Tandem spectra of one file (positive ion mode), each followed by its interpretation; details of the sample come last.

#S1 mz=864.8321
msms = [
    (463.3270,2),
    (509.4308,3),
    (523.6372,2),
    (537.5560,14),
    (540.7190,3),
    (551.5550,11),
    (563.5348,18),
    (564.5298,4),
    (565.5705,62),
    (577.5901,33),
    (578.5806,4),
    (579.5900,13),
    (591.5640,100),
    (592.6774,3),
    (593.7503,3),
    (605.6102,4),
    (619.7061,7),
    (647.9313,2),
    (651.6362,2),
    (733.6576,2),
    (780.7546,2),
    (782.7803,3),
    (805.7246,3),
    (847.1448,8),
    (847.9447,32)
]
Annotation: Ion formula probably C55H110NO5+. Class: Glycerolipids. Observed at 72.3 min.
Peaks:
- 537.5560 = C36H73O2+
- 563.5348 = C37H71O3+
- 577.5901 = C39H77O2+
- 591.5640 = C39H75O3+
- 619.7061 = C44H91+

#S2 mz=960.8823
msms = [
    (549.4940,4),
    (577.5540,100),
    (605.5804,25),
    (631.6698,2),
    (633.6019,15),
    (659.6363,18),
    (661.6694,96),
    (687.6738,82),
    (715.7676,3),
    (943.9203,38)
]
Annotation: Ion formula probably C61H118NO6+. Observed at 72.4 min.
Peaks:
- 577.5540 = C38H73O3+
- 605.5804 = C40H77O3+
- 659.6363 = C44H83O3+

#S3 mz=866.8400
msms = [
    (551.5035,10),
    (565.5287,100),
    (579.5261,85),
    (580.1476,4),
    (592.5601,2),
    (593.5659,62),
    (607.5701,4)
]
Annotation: Ion formula C55H112NO5+; adduct and structure open. Some main peaks are unassigned, so the spectrum may be mixed. Observed at 72.5 min.

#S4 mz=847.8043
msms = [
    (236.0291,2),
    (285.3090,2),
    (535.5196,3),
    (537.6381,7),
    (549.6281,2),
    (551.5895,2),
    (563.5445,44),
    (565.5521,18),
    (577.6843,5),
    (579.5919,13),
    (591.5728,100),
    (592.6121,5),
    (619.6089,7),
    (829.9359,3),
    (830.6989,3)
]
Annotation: Ion formula probably C55H107O5+. Observed at 72.5 min.
Peaks:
- 565.5521 = C37H73O3+
- 591.5728 = C39H75O3+

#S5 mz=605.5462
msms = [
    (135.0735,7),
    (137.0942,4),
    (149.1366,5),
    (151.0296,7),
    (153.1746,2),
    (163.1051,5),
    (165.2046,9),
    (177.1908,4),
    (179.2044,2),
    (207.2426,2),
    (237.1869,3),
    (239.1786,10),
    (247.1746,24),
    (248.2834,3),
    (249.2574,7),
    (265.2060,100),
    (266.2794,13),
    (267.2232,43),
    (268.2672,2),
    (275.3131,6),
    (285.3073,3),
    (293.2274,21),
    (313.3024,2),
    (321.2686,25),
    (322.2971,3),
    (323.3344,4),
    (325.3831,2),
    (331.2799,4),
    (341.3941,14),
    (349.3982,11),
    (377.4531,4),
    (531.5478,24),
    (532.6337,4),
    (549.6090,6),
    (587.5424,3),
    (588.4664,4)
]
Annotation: Ion formula probably C39H73O4+. This scan alone may not settle the call. Observed at 72.6 min.

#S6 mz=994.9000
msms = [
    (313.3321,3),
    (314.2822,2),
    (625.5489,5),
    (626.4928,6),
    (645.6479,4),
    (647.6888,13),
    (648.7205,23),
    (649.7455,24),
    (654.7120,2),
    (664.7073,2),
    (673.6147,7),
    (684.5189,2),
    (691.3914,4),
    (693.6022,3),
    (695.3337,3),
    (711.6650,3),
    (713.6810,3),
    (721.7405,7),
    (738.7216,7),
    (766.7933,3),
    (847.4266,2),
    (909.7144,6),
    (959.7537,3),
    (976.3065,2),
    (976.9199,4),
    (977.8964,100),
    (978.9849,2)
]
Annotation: Ion formula probably C65H120NO5+. Another ion of the same compound would help confirm this. Observed at 72.7 min.
Peaks:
- 625.5489 = C42H73O3+
- 645.6479 = C44H85O2+
- 673.6147 = C44H81O4+
- 721.7405 = C48H97O3+
- 977.8964 = C65H117O5+ (loss of NH3)

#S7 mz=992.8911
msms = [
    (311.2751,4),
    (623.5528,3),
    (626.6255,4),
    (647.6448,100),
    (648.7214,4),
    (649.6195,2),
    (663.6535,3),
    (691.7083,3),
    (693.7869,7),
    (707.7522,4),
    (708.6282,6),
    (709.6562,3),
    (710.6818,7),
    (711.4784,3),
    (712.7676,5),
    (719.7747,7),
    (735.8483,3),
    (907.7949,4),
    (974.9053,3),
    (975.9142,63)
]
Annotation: Ion formula probably C65H118NO5+. Observed at 72.8 min.
Peaks:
- 311.2751 = C23H35+
- 626.6255 = C43H80NO+
- 647.6448 = C47H83+
- 708.6282 = C47H82NO3+
- 710.6818 = C48H88NO2+
- 712.7676 = C50H98N+

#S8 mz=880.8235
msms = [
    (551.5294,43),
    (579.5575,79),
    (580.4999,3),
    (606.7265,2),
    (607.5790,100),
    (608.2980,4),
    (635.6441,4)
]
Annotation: Ion formula C55H110NO6+; adduct and structure open. Class: Glycerolipids. Observed at 72.8 min.

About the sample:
Sample origin: Homo sapiens
Mass spectrometer: LTQ Orbitrap Velos
Preparation in this study: Lipids extracted from infected cells; LC-MS on LTQ Orbitrap Velos in positive ionization mode.
Study design: Lipidomics of human 2B4 cells mock-infected or infected with icSARS-CoV or the icSARS-CoV delta ORF6 mutant at MOI 5. Cells were harvested over a time course from 0 to 72 h post-infection, with replicates per group.
Sample: method: lipidomics, positive ionization, LTQ Orbitrap Velos; strain: 2B4; material: cells; time: 72 h post-infection; dose: MOI 5; treatment: icSARS-CoV delta ORF6 mutant infection
Project: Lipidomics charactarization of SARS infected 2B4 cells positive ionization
